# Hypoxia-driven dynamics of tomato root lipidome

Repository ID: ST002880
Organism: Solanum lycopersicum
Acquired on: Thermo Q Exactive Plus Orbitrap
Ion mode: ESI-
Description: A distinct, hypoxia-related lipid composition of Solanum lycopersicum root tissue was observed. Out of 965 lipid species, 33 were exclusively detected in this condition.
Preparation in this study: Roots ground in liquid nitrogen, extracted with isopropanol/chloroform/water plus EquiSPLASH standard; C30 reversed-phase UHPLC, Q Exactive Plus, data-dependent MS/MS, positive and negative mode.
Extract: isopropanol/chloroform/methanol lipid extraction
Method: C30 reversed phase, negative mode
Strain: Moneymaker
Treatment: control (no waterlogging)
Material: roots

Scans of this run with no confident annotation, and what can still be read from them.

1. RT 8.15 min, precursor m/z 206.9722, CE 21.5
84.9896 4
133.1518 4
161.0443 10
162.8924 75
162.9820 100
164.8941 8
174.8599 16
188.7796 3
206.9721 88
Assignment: Likely inorganic or metal-containing ion. The spectrum may be mixed.

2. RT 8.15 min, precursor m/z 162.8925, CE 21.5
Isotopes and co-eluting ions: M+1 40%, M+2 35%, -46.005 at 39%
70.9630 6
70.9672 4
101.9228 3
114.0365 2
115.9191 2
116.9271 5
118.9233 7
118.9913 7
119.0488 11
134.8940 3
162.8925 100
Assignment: Likely inorganic or metal-containing ion. A better scan would help confirm this.

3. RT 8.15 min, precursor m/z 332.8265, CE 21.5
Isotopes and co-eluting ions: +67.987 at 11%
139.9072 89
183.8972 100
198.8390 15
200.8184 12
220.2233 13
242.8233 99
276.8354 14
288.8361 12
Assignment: Likely inorganic or metal-containing ion.

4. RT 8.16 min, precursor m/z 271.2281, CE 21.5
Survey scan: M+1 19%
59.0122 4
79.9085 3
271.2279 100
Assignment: Best ion formula, uncertain: C16H31O3-. A better scan would help confirm this.

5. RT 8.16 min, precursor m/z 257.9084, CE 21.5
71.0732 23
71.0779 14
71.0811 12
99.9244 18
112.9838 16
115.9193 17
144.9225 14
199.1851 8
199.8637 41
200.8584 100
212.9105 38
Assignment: Likely inorganic or metal-containing ion.

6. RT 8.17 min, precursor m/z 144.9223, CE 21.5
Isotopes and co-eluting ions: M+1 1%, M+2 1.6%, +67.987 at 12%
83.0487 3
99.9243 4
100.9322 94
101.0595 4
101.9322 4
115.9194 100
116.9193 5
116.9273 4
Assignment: Likely inorganic or metal-containing ion.

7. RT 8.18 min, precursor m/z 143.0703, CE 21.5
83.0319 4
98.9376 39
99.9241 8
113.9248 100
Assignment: Likely inorganic or metal-containing ion. The spectrum may be mixed.

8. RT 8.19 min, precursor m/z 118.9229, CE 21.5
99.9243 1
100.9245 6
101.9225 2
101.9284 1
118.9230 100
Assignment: Likely inorganic or metal-containing ion.

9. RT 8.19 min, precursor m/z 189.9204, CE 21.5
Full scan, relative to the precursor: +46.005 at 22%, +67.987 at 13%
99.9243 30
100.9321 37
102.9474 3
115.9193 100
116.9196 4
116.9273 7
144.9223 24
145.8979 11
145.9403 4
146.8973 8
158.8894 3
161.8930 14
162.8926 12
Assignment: Likely inorganic or metal-containing ion.

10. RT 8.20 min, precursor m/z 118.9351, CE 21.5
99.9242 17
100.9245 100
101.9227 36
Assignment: Likely inorganic or metal-containing ion. A better scan would help confirm this. The spectrum may be mixed.

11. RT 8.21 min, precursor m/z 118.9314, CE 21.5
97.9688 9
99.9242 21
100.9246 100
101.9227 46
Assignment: Likely inorganic or metal-containing ion. The spectrum may be mixed.

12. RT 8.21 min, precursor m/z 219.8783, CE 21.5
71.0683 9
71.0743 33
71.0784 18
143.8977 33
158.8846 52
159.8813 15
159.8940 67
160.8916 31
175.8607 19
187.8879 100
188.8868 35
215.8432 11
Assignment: Likely inorganic or metal-containing ion.

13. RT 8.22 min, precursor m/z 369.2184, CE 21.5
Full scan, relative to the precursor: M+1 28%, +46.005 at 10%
107.0346 20
231.9392 22
233.1653 100 C14H21N2O-
249.2063 24
295.1813 94 C19H23N2O- (C3H6O2 lost)
Assignment: Best ion formula, uncertain: C22H29N2O3-. A better scan would help confirm this.

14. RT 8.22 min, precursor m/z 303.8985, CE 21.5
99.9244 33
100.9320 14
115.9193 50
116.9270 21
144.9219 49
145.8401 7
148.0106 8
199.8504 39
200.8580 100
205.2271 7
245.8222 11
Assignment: Likely inorganic or metal-containing ion.

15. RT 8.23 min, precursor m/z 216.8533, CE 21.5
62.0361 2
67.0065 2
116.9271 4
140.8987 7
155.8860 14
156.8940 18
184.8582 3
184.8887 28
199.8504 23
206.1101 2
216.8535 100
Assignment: Likely inorganic or metal-containing ion. The spectrum may be mixed.

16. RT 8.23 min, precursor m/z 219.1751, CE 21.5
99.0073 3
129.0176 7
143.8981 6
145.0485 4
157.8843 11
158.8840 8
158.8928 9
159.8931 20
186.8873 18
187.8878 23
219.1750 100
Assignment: Likely inorganic or metal-containing ion. The spectrum may be mixed.

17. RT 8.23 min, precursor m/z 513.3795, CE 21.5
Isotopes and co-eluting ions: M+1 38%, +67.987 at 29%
111.0799 31
125.0959 40
173.0810 18 C8H13O4-
178.1229 15
187.0971 16 C9H15O4-
229.1077 39 C11H17O5-
243.1240 30 C12H19O5-
247.1184 27 C11H19O6-
261.1345 35 C12H21O6-
269.2485 46 C17H33O2-
283.2645 36 C18H35O2-
420.2805 14
467.0389 15
513.3813 100 C29H53O7- precursor
Assignment: Best ion formula, uncertain: C29H53O7-.

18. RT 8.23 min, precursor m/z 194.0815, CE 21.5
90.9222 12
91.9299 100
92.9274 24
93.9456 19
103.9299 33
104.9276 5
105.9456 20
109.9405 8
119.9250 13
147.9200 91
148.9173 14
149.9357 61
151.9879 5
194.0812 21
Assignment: Likely inorganic or metal-containing ion. The spectrum may be mixed.

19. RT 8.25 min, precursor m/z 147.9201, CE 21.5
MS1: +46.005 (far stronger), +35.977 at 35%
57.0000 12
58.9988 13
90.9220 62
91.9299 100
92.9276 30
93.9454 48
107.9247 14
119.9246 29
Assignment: Likely inorganic or metal-containing ion.

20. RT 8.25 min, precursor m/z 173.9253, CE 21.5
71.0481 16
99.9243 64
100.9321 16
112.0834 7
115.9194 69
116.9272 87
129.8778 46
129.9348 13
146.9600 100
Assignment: Likely inorganic or metal-containing ion.

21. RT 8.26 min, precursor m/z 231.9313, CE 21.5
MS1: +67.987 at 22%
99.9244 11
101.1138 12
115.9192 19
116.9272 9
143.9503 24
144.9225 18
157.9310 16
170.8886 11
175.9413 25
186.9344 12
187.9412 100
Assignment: Likely inorganic or metal-containing ion.

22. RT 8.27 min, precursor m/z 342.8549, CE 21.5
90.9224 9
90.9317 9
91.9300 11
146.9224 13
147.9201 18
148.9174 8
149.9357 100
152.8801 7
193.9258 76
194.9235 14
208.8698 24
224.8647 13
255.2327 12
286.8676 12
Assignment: Likely inorganic or metal-containing ion.

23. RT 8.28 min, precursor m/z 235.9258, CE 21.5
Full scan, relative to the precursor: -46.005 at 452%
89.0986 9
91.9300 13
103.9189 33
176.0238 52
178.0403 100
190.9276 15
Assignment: Likely inorganic or metal-containing ion. A better scan would help confirm this.

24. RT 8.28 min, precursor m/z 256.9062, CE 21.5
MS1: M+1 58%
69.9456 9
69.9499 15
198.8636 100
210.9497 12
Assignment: Likely inorganic or metal-containing ion. A better scan would help confirm this.

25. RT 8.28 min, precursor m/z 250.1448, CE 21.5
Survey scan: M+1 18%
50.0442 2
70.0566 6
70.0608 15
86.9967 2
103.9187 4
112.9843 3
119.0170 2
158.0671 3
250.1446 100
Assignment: Likely inorganic or metal-containing ion. A better scan would help confirm this.

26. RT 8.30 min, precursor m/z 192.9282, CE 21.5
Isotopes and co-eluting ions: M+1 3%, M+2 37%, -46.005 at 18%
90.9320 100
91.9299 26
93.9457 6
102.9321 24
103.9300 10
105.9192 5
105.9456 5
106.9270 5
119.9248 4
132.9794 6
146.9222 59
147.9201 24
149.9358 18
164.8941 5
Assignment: Likely inorganic or metal-containing ion.

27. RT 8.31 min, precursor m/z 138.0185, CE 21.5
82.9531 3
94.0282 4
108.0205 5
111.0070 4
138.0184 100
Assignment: Likely inorganic or metal-containing ion. A better scan would help confirm this.

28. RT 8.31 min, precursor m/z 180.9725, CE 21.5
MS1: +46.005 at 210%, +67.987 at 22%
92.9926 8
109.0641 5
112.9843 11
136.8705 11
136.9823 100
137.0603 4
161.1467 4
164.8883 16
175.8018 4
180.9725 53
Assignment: Likely inorganic or metal-containing ion.

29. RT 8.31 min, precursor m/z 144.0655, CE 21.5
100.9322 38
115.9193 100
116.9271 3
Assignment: Likely inorganic or metal-containing ion.
